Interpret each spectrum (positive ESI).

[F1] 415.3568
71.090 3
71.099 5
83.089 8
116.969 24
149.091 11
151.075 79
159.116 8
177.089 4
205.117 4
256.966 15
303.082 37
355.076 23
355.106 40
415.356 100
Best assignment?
Ion formula probably C28H47O2+. It comes off at 4.9 min.

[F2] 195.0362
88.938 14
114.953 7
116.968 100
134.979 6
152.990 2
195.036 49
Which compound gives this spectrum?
Likely inorganic or metal-containing ion. It comes off at 5.0 min.

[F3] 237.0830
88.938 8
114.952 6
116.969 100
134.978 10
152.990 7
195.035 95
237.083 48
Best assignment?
Probably not a sample metabolite as such: calcium adduct ion, CaC8H21O3S+. It comes off at 5.0 min.

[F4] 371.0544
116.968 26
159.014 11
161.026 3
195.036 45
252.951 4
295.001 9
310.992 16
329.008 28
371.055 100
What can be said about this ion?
Likely metal adduct ion. It comes off at 5.0 min.

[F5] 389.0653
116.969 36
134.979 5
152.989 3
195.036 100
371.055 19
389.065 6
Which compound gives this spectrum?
Possibly a dimer of the ion at 195.036. Formula candidates: C19H13F3N2O2P+ (91% of fragment height). Precursor loses H2O to 371.055. It comes off at 5.0 min.

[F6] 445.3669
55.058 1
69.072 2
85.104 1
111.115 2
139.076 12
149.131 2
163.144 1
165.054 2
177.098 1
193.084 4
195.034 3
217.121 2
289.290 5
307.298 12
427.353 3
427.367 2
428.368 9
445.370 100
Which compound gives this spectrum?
Ion formula probably C29H49O3+. It comes off at 5.0 min.
Candidates for C29H48O3 [M+H]+, with the chance of each: Cc1c(C)c2c(c(C)c1O)CC(=O)C(C)(CCCC(C)CCCC(C)CCCC(C)C)O2 (7%); Cc1c(C)c2c(c(C=O)c1O)CCC(C)(CCCC(C)CCCC(C)CCCC(C)C)O2 (6%); Cc1c(C)c2c(c(C)c1O)C(=O)CC(C)(CCCC(C)CCCC(C)CCCC(C)C)O2 (4%); none of these (83%)
Annotated peaks: 139.076 C8H11O2+; 165.054 C9H9O3+; 217.121 C14H17O2+; 289.290 C21H37+; 307.298 C21H39O+; 428.368 C29H48O2+•; 445.370 precursor

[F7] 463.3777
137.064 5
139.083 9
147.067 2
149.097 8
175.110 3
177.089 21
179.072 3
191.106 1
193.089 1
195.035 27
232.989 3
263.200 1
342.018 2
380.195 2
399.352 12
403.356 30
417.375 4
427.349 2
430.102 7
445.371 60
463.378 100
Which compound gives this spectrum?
Ion formula C29H51O4+; adduct and structure open. A better scan would help confirm this. It comes off at 5.0 min.

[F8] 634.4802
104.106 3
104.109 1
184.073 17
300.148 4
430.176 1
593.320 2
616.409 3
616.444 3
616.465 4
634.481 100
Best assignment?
Lipid LPC 26:1 (C34H68NO7P, [M+H]+); chains and positions are not fixed. A better scan would help confirm this. It comes off at 5.1 min.
Annotated peaks: 184.073 C5H15NO4P+; 300.148 C15H25O4P+•; 634.481 precursor

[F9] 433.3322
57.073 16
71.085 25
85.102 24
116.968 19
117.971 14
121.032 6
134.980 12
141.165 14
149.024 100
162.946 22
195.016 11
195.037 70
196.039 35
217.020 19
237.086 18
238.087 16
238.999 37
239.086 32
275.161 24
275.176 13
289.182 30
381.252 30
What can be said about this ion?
Ion formula probably C27H45O4+. A better scan would help confirm this. It comes off at 5.2 min.

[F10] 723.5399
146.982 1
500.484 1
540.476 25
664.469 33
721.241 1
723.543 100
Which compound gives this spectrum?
A weak lead: SM 34:2;O2, C39H77N2O6P, [M+Na]+. It comes off at 5.3 min.
Annotated peaks: 664.469 C36H68NNaO6P+ (loss of C3H9N); 723.543 precursor

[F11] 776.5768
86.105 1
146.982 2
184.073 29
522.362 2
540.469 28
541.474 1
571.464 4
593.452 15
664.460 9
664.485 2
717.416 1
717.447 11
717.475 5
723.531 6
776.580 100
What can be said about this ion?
Ion formula probably C45H80N2O6P+. What was isolated is the M+1 isotope of that ion. It comes off at 5.3 min.

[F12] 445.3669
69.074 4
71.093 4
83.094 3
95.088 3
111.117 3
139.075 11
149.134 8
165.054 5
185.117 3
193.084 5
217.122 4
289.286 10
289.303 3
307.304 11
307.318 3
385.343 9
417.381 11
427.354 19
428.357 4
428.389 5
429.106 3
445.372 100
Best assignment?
Ion formula probably C29H49O3+. It comes off at 5.6 min.

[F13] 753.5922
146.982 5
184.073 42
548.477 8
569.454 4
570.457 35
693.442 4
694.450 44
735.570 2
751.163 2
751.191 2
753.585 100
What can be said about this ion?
Ion formula probably C43H82N2O6P+. It comes off at 5.6 min.
Annotated peaks: 184.073 C5H15NO4P+; 753.585 precursor

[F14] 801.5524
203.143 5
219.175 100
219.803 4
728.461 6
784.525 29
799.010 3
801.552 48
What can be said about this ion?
Tentatively Irganox 3114, CC(C)(C)c1cc(Cn2c(=O)n(Cc3cc(C(C)(C)C)c(O)c(C(C)(C)C)c3)c(=O)n(Cc3cc(C(C)(C)C)c(O)c(C(C)(C)C)c3)c2=O)cc(C(C)(C)C)c1O (C48H69N3O6, [M+NH4]+). Likely class: Benzene and substituted derivatives. It comes off at 5.6 min.
Candidates for C48H69N3O6 [M+NH4]+, with the chance of each: Irganox 3114, CC(C)(C)c1cc(Cn2c(=O)n(Cc3cc(C(C)(C)C)c(O)c(C(C)(C)C)c3)c(=O)n(Cc3cc(C(C)(C)C)c(O)c(C(C)(C)C)c3)c2=O)cc(C(C)(C)C)c1O (66%); none of these (34%)
Annotated peaks: 203.143 C14H19O+; 219.175 C15H23O+; 728.461 C44H62N3O6+ (loss of C4H11N); 784.525 C48H70N3O6+ (loss of NH3); 801.552 precursor

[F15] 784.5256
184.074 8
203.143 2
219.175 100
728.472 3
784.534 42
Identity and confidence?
Tentatively Irganox 3114, CC(C)(C)c1cc(Cn2c(=O)n(Cc3cc(C(C)(C)C)c(O)c(C(C)(C)C)c3)c(=O)n(Cc3cc(C(C)(C)C)c(O)c(C(C)(C)C)c3)c2=O)cc(C(C)(C)C)c1O (C48H69N3O6, [M+H]+). Likely class: Benzene and substituted derivatives. It comes off at 5.7 min.
Candidates for C48H69N3O6 [M+H]+, with the chance of each: Irganox 3114, CC(C)(C)c1cc(Cn2c(=O)n(Cc3cc(C(C)(C)C)c(O)c(C(C)(C)C)c3)c(=O)n(Cc3cc(C(C)(C)C)c(O)c(C(C)(C)C)c3)c2=O)cc(C(C)(C)C)c1O (60%); CC(C)(C)c1cc(Cn2c(=O)n(Cc3cc(C(C)(C)C)c(O)c(C(C)(C)C)c3)c(=O)n(Cc3ccc(C(C)(C)C)c(O)c3C(C)(C)C)c2=O)cc(C(C)(C)C)c1O (3%); none of these (37%)
Annotated peaks: 219.175 C15H23O+; 784.534 precursor

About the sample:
Study organism: Homo sapiens/Rattus norvegicus
Sample: method: QTOF positive mode
Data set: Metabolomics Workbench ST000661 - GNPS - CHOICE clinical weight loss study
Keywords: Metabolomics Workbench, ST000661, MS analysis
